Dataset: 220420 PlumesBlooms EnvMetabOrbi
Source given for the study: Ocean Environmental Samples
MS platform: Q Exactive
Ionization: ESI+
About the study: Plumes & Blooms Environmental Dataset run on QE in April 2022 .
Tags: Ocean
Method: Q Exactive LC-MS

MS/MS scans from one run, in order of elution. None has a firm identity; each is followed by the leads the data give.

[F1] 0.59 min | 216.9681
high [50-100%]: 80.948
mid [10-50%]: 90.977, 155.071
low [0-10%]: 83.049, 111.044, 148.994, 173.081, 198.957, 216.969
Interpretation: Unassigned.

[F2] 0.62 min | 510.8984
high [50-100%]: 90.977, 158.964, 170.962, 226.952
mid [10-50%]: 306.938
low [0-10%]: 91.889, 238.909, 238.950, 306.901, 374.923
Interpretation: Reads as inorganic or metal-containing ion.

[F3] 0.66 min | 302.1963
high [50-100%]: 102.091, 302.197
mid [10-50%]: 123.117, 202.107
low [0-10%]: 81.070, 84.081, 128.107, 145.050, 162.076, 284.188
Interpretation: [M+H]+ of C15H27NO5; a weak lead is CC1(C)CC(OC(=O)CCC(=O)O)CC(C)(C)N1CCO or something close to it.
Structure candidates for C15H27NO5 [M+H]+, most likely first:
- CC1(C)CC(O)CC(C)(C)N1CCOC(=O)CCC(=O)O, p=30%
- CC1(C)CC(OC(=O)CCC(=O)O)CC(C)(C)N1CCO, p=30%
- not listed, p=40%
Fragment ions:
- 302.197 = precursor
- 202.107 = C9H16NO4+ loss of C6H12O
- 123.117 = C9H15+ loss of C6H13NO5
- 102.091 = C5H12NO+
- 81.070 = C6H9+

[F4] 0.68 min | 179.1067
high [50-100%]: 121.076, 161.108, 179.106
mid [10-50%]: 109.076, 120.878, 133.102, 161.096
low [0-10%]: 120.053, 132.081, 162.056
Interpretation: C11H15O2+; most likely C11H14O2 as [M+H]+. No structure assigned.

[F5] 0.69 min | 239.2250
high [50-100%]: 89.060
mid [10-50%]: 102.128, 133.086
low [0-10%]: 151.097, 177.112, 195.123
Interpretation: Fragments with one fitting formula: 102.128 C6H16N+.

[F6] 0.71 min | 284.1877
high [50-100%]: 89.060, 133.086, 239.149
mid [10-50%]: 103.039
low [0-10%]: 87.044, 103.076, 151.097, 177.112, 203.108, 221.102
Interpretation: Fragments with one fitting formula: 151.097 C6H15O4+, 133.086 C6H13O3+, 103.076 C5H11O2+, 103.039 C4H7O3+, 89.060 C4H9O2+.

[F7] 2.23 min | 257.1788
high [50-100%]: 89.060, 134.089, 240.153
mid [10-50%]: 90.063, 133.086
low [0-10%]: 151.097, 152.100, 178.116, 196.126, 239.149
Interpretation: Tentative composition C10H26NO6+. What was isolated is the M+1 isotope of that ion.

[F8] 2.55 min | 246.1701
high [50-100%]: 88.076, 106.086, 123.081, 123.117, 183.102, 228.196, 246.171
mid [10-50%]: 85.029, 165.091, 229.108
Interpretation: Ion formula C12H24NO4+; adduct and structure open.
Fragment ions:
- 246.171 = precursor
- 183.102 = C10H15O3+ loss of C2H9NO
- 165.091 = C10H13O2+ loss of C2H11NO2
- 123.117 = C9H15+ loss of C3H9NO4
- 123.081 = C8H11O+ loss of C4H13NO3
- 106.086 = C4H12NO2+ loss of C8H12O2
- 88.076 = C4H10NO+ loss of C8H14O3
- 85.029 = C4H5O2+ loss of C8H19NO2

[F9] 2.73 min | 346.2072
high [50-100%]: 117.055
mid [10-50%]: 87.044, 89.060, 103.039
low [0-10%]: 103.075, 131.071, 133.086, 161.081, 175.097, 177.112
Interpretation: Fragments with one fitting formula: 161.081 C7H13O4+, 133.086 C6H13O3+, 131.071 C6H11O3+, 117.055 C5H9O3+, 103.039 C4H7O3+, 89.060 C4H9O2+, 87.044 C4H7O2+.

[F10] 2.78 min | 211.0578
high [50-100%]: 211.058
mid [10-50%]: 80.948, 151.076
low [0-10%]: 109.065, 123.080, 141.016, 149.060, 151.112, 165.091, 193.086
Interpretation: Ion formula C8H12NaO5+; adduct and structure open. Another ion of the same compound would help confirm this.

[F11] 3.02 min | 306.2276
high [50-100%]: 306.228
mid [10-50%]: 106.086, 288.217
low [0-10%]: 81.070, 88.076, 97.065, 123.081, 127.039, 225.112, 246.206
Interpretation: Tentative composition C15H32NO5+. This scan alone may not settle the call.
Fragment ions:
- 306.228 = precursor
- 288.217 = C15H30NO4+ loss of H2O
- 246.206 = C13H28NO3+ loss of C2H4O2
- 127.039 = C6H7O3+ loss of C9H25NO2
- 123.081 = C8H11O+ loss of C7H21NO4
- 106.086 = C4H12NO2+
- 97.065 = C6H9O+
- 88.076 = C4H10NO+
- 81.070 = C6H9+

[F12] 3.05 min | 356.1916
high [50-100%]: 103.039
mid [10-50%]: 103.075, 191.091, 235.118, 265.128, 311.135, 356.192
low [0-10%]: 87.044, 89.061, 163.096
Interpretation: [M+NH4]+ of C14H26O9; best candidate, uncertain: CCOC(=O)COCCOCCOCCOCCOCC(=O)O. Class: Carboxylic acids and derivatives.
Structure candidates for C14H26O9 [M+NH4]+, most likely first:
- CCOC(=O)COCCOCCOCCOCCOCC(=O)O, p=69%
- not listed, p=31%
Fragment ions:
- 356.192 = precursor
- 311.135 = C12H23O9+ loss of C2H7N
- 265.128 = C11H21O7+ loss of C3H9NO2
- 235.118 = C10H19O6+ loss of C4H11NO3
- 191.091 = C8H15O5+ loss of C6H15NO4
- 163.096 = C7H15O4+ loss of C7H15NO5
- 103.075 = C5H11O2+
- 103.039 = C4H7O3+
- 89.061 = C4H9O2+
- 87.044 = C4H7O2+

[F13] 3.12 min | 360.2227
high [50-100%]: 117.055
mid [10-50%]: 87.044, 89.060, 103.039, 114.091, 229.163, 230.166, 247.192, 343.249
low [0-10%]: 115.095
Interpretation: Fragments with one fitting formula: 117.055 C5H9O3+, 114.091 C6H12NO+, 103.039 C4H7O3+, 89.060 C4H9O2+, 87.044 C4H7O2+.

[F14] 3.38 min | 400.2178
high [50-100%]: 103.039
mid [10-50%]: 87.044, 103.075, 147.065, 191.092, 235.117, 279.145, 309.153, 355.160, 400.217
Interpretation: C16H34NO10+; most likely C16H30O10 as [M+NH4]+. No structure assigned. Class: Carboxylic acids and derivatives.
Structure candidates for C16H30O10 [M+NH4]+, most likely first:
- COC(=O)CCOCCOCCOCCOCCOCCOCC(=O)O, p=14%
- CCOC(=O)COCCOCCOCCOCCOCCOCC(=O)O (in silico), p=11%
- not listed, p=75%
Fragment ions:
- 400.217 = precursor
- 355.160 = C14H27O10+ loss of C2H7N
- 279.145 = C12H23O7+ loss of C4H11NO3
- 235.117 = C10H19O6+ loss of C6H15NO4
- 191.092 = C8H15O5+
- 147.065 = C6H11O4+
- 103.075 = C5H11O2+
- 103.039 = C4H7O3+
- 87.044 = C4H7O2+

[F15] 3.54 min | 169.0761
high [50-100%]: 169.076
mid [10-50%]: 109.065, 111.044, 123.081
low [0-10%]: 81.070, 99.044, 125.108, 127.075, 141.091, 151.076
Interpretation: No annotation.
